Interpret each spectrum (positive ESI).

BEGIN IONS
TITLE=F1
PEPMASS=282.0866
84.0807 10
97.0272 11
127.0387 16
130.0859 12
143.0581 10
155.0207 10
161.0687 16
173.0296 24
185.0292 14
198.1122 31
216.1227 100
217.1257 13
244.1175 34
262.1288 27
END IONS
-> Low-mass fragments fit 130.0859 C6H12NO2+, 127.0387 C6H7O3+, 84.0807 C5H10N+. RT = 15 s

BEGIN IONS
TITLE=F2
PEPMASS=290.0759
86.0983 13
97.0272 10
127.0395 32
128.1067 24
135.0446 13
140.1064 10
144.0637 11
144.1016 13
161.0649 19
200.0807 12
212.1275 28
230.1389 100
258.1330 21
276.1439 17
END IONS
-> No annotation. RT = 25 s

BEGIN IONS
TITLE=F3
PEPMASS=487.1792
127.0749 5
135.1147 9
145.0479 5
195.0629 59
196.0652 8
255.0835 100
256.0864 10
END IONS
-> C20H32NaO12+; most likely C10H16O6 as [2M+Na]+. No structure assigned. This ion alone may not settle the call. Confidence 0.86. RT = 199 s.
Assigned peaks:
- 127.0749 C7H11O2+
- 195.0629 C8H12NaO4+
- 255.0835 C10H16NaO6+

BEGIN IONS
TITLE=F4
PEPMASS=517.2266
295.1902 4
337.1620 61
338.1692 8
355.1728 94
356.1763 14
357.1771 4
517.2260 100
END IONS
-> Losses from the precursor: C6H10O5 to 355.1728, C6H12O6 to 337.1620. RT = 233 s

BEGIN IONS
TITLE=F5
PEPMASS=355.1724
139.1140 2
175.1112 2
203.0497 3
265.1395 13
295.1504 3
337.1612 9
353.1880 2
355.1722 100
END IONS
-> Losses from the precursor: H2O to 337.1612, C2H4O2 to 295.1504. Ranked ion formulas (unconfirmed): C16H28NaO7+ (67% of fragment height). If right, neutral C16H28O7, [M+Na]+. Assuming C16H28NaO7+: peaks explained: 337.1612 C16H26NaO6+, 295.1504 C14H24NaO5+, 265.1395 C13H22NaO4+, 175.1112 C12H15O+. RT = 236 s

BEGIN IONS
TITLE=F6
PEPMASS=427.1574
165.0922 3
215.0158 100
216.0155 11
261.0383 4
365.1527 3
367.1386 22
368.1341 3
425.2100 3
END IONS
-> Best ion formula, uncertain: C18H28NaO10+. Confidence 0.51. RT = 240 s.
Assigned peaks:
- 215.0158 C6H8NaO7+
- 367.1386 C18H23O8+ loss of H5NaO2

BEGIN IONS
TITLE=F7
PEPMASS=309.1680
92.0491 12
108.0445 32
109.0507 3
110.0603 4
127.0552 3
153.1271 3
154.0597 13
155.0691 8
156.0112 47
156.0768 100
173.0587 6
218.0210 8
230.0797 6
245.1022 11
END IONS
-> Low-mass fragments fit 108.0445 C6H6NO+, 92.0491 C6H6N+. RT = 259 s

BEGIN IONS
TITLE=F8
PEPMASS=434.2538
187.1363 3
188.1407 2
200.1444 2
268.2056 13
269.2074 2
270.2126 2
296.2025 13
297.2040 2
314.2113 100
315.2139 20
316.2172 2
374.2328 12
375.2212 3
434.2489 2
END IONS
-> Best ion formula, uncertain: C24H36NO6+. Confidence 0.65. RT = 277 s.
Assigned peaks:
- 268.2056 C19H26N+ loss of C5H10O6
- 314.2113 C20H28NO2+ loss of C4H8O4
- 374.2328 C22H32NO4+ loss of C2H4O2
- 434.2489 precursor

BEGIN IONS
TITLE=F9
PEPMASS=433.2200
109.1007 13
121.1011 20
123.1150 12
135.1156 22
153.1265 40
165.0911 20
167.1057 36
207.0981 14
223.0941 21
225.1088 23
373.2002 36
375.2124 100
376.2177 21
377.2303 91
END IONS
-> Best ion formula, uncertain: C22H34NaO7+. Confidence 0.67. RT = 319 s.
Assigned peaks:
- 109.1007 C8H13+
- 121.1011 C9H13+
- 153.1265 C10H17O+
- 165.0911 C10H13O2+
- 167.1057 C10H15O2+
- 207.0981 C10H16NaO3+
- 223.0941 C10H16NaO4+
- 225.1088 C10H18NaO4+
- 373.2002 C22H29O5+ loss of H5NaO2
- 375.2124 C20H32NaO5+ loss of C2H2O2
Chance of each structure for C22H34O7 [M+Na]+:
- 0.14 Isoforskolin, C=CC1(C)CC(=O)C2(O)C(C)(O1)C(O)C(OC(C)=O)C1C(C)(C)CCC(O)C12C
- 0.86 none of these

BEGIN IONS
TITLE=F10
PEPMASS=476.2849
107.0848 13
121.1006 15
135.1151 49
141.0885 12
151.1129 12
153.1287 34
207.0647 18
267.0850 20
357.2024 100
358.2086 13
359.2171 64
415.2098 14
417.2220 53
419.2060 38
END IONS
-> Low-mass fragments fit 121.1006 C9H13+, 107.0848 C8H11+. RT = 337 s

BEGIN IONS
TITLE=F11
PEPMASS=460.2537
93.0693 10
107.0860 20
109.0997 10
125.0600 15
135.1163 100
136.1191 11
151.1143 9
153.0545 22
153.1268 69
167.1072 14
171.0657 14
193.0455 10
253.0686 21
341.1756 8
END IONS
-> C22H38NO9+; most likely C22H34O9 as [M+NH4]+. No structure assigned. This ion alone may not settle the call. Confidence 0.86. RT = 344 s.
Assigned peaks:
- 93.0693 C7H9+
- 107.0860 C8H11+
- 125.0600 C7H9O2+
- 153.0545 C8H9O3+
- 153.1268 C10H17O+
- 167.1072 C10H15O2+
- 171.0657 C8H11O4+

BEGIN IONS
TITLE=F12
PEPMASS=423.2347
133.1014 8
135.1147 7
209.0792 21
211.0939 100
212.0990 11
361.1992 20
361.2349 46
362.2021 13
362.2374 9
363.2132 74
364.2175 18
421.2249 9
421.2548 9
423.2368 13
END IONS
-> C21H36NaO7+; most likely C21H36O7 as [M+Na]+. No structure assigned. Confidence 0.86. RT = 346 s.
Assigned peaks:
- 133.1014 C10H13+
- 211.0939 C9H16NaO4+
- 361.2349 C20H34NaO4+ loss of CH2O3
- 363.2132 C19H32NaO5+ loss of C2H4O2
- 423.2368 precursor

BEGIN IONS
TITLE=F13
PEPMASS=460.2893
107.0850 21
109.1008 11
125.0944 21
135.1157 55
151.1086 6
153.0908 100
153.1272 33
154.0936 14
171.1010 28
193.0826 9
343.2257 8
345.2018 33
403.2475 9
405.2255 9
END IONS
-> Low-mass fragments fit 171.1010 C9H15O3+, 153.1272 C10H17O+, 109.1008 C8H13+, 107.0850 C8H11+. RT = 349 s

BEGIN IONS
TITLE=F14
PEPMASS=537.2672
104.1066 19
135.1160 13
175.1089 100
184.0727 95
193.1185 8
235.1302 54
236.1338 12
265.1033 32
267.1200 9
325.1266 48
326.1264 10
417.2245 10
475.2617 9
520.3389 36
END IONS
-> Low-mass fragments fit 104.1066 C5H14NO+. RT = 363 s

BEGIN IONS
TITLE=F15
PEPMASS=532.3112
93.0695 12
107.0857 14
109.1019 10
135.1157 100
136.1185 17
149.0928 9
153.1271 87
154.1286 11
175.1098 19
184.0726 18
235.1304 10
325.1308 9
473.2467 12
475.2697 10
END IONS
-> C26H46NO10+; most likely C26H42O10 as [M+NH4]+. No structure assigned. Confidence 0.79. RT = 364 s.
Assigned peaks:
- 93.0695 C7H9+
- 107.0857 C8H11+
- 109.1019 C8H13+
- 153.1271 C10H17O+
- 184.0726 C9H12O4+•

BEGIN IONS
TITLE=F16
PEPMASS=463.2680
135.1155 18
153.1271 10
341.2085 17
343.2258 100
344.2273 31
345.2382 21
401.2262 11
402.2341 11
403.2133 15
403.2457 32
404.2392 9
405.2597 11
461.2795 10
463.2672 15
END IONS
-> Losses from the precursor: C2H4O2 to 403.2457. Low-mass fragments fit 153.1271 C10H17O+. RT = 366 s

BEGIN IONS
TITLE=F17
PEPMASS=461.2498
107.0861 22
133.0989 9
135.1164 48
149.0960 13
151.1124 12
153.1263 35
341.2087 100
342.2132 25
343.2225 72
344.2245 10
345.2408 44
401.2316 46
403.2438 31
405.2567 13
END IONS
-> C24H38NaO7+; most likely C24H38O7 as [M+Na]+. No structure assigned. Confidence 0.86. RT = 372 s.
Assigned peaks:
- 107.0861 C8H11+
- 149.0960 C10H13O+
- 151.1124 C10H15O+
- 153.1263 C10H17O+
- 341.2087 C20H30NaO3+ loss of C4H8O4
- 343.2225 C20H32NaO3+ loss of C4H6O4
- 345.2408 C22H33O3+ loss of C2H5NaO4
- 401.2316 C24H33O5+ loss of H5NaO2
- 403.2438 C22H36NaO5+ loss of C2H2O2

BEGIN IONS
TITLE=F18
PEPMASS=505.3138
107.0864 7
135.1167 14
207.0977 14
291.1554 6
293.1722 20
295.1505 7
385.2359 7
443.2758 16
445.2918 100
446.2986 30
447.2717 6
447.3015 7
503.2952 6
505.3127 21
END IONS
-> C27H46NaO7+; most likely C27H46O7 as [M+Na]+. No structure assigned. Confidence 0.87. RT = 381 s.
Assigned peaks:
- 207.0977 C10H16NaO3+
- 291.1554 C15H24NaO4+
- 293.1722 C15H26NaO4+
- 295.1505 C14H24NaO5+
- 385.2359 C24H33O4+ loss of C3H13NaO3
- 443.2758 C25H40NaO5+ loss of C2H6O2
- 445.2918 C25H42NaO5+ loss of C2H4O2
- 446.2986 C25H43NaO5+•
- 505.3127 precursor

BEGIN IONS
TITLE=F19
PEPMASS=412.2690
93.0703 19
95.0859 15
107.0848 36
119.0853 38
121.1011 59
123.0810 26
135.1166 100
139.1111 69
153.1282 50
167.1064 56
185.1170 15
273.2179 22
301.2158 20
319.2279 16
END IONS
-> C22H38NO6+; most likely C22H34O6 as [M+NH4]+. No structure assigned. Confidence 0.82. RT = 386 s.
Assigned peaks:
- 93.0703 C7H9+
- 95.0859 C7H11+
- 107.0848 C8H11+
- 119.0853 C9H11+
- 121.1011 C9H13+
- 123.0810 C8H11O+
- 139.1111 C9H15O+
- 167.1064 C10H15O2+
- 185.1170 C10H17O3+
- 301.2158 C20H29O2+ loss of C2H9NO4

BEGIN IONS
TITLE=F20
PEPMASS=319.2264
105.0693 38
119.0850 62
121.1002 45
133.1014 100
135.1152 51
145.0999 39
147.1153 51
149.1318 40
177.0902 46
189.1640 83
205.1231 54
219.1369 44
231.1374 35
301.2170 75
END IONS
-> C20H31O3+; most likely C20H30O3 as [M+H]+. No structure assigned. Confidence 0.82. RT = 392 s.
Assigned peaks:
- 105.0693 C8H9+
- 119.0850 C9H11+
- 121.1002 C9H13+ loss of C11H18O3
- 133.1014 C10H13+ loss of C10H18O3
- 145.0999 C11H13+ loss of C9H18O3
- 149.1318 C11H17+ loss of C9H14O3
- 177.0902 C11H13O2+ loss of C9H18O
- 189.1640 C14H21+ loss of C6H10O3
- 219.1369 C14H19O2+ loss of C6H12O
- 231.1374 C15H19O2+ loss of C5H12O
Chance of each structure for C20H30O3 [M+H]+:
- 0.06 C=C1CCC2C(C)(CO)CCCC2(C)C1CCC1=CCOC1=O
- 0.04 hedychilactone A, C=C1C(O)CC2C(C)(C)CCCC2(C)C1CC=C1CCOC1=O
- 0.90 none of these

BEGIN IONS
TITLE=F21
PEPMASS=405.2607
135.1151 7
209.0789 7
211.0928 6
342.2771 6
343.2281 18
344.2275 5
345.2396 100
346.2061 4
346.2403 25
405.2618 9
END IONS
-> C22H38NaO5+; most likely C22H38O5 as [M+Na]+. No structure assigned. This scan alone may not settle the call. Confidence 0.89. RT = 397 s.
Assigned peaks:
- 209.0789 C9H14NaO4+ loss of C13H24O
- 211.0928 C9H16NaO4+ loss of C13H22O
- 345.2396 C20H34NaO3+ loss of C2H4O2
- 405.2618 precursor

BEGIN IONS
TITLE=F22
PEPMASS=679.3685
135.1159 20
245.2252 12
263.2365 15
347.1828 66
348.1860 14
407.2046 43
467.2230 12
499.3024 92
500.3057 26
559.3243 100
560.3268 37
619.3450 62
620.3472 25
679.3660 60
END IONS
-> Losses from the precursor: C2H4O2 to 619.3450. RT = 405 s

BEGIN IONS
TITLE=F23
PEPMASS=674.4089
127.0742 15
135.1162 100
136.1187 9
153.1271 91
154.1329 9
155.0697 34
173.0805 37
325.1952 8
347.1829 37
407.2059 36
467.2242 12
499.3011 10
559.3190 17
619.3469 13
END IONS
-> Best ion formula, uncertain: C34H60NO12+. Confidence 0.63. RT = 407 s.
Assigned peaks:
- 127.0742 C7H11O2+
- 153.1271 C10H17O+
- 155.0697 C8H11O3+
- 173.0805 C8H13O4+
- 325.1952 C25H25+

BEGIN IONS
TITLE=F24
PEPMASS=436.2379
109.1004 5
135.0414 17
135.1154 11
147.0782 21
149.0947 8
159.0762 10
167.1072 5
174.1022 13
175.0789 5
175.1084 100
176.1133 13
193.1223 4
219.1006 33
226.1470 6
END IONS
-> Low-mass fragments fit 174.1022 C10H12N3+, 159.0762 C6H11N2O3+, 109.1004 C8H13+. RT = 419 s

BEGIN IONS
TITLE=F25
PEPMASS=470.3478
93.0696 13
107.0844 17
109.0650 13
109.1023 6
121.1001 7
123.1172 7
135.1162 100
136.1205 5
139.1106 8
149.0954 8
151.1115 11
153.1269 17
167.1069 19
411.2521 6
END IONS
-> C26H48NO6+; most likely C26H44O6 as [M+NH4]+. No structure assigned. Confidence 0.84. RT = 428 s.
Assigned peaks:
- 93.0696 C7H9+
- 107.0844 C8H11+
- 109.0650 C7H9O+
- 121.1001 C9H13+
- 123.1172 C9H15+
- 139.1106 C9H15O+
- 149.0954 C10H13O+
- 151.1115 C10H15O+
- 153.1269 C10H17O+
- 167.1069 C10H15O2+

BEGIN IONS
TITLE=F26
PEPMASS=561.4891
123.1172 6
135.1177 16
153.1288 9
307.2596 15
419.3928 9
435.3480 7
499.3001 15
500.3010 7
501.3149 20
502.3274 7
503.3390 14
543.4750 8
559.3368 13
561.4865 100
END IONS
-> Unassigned. RT = 445 s

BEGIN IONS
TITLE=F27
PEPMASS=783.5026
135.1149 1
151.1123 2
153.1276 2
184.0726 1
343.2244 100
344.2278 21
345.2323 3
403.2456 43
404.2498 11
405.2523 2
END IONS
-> Best ion formula, uncertain: C44H72NaO10+. Confidence 0.66. RT = 453 s.
Assigned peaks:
- 343.2244 C20H32NaO3+

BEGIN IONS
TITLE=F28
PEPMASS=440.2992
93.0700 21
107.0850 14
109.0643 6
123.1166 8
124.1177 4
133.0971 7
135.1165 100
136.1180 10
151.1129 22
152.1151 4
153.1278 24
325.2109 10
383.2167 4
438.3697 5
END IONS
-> Best ion formula, uncertain: C24H42NO6+. Confidence 0.51. RT = 458 s.
Assigned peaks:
- 93.0700 C7H9+
- 107.0850 C8H11+
- 109.0643 C7H9O+
- 123.1166 C9H15+
- 153.1278 C10H17O+

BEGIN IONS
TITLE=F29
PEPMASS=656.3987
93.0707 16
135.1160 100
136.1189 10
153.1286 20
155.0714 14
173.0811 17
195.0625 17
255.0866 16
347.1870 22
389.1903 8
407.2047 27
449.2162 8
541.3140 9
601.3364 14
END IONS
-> No confident match or formula. RT = 461 s

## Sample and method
Source given for the study: food metagenome
Mass spectrometer: maXis
Preparation in this study: Standard ethanol extraction; C18 reversed-phase UHPLC on a Bruker maXis Impact, positive-mode LC-MS/MS.
Method: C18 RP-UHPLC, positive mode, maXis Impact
Extract: ethanol
Dataset: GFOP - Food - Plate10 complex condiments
Tags: Global FoodOmics, GFOP, food, complex, condiment, metabolome
MassIVE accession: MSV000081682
